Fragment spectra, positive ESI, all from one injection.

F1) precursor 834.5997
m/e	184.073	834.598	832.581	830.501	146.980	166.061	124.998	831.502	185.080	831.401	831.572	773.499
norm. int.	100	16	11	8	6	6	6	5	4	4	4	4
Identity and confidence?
Likely the lipid PC 40:6 (C48H84NO8P, [M+H]+). A better scan would help confirm this. RT 14.2 min.
Peak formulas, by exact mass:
- 184.073 C5H15NO4P+
- 834.598 precursor

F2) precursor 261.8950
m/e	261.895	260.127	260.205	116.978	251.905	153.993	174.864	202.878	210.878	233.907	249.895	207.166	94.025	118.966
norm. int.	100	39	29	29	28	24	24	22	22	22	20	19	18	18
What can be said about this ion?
Reads as inorganic or metal-containing ion. RT 14.3 min.

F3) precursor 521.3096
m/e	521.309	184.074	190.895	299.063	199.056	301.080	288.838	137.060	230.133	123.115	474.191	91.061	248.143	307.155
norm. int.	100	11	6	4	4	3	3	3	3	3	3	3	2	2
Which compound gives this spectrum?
Fragments with one fitting formula: 137.060 C8H9O2+. RT 14.3 min.

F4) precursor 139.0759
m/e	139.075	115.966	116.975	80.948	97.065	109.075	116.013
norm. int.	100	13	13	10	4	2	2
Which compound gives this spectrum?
Ion formula probably C8H11O2+. A better scan would help confirm this. RT 14.3 min.

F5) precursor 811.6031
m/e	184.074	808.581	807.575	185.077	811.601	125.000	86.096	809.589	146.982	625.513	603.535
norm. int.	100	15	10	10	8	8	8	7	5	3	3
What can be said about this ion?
Likely the lipid PC 38:4 (C46H84NO8P, [M+H]+). What was isolated is the M+1 isotope of that ion. RT 14.3 min.

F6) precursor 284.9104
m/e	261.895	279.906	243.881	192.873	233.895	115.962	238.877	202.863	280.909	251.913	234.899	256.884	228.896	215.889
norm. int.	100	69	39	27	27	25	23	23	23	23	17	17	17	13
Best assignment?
Reads as inorganic or metal-containing ion. RT 14.3 min.

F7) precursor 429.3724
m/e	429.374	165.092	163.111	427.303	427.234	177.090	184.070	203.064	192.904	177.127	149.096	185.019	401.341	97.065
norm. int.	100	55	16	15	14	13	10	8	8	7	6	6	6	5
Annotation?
Ion formula probably C29H49O2+. A better scan would help confirm this. RT 14.4 min.
Peak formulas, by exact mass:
- 97.065 C6H9O+
- 149.096 C10H13O+
- 163.111 C11H15O+
- 165.092 C10H13O2+
- 177.090 C11H13O2+
- 177.127 C12H17O+
- 401.341 C27H45O2+
- 429.374 precursor

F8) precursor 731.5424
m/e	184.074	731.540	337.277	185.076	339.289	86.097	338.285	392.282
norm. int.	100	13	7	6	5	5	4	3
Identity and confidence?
Likely the lipid PC 32:2 (C40H76NO8P, [M+H]+). What was isolated is the M+1 isotope of that ion. RT 14.5 min.

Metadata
Organism: Homo sapiens
MS platform: maXis 4G
Study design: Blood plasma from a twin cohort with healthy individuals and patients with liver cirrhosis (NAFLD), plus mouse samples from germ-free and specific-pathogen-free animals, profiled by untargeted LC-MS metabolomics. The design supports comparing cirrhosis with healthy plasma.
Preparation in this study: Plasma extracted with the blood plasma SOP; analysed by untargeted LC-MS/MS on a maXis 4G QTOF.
Material: blood plasma
Clinical group: healthy
Study: Nobel twin study blood plasma
MassIVE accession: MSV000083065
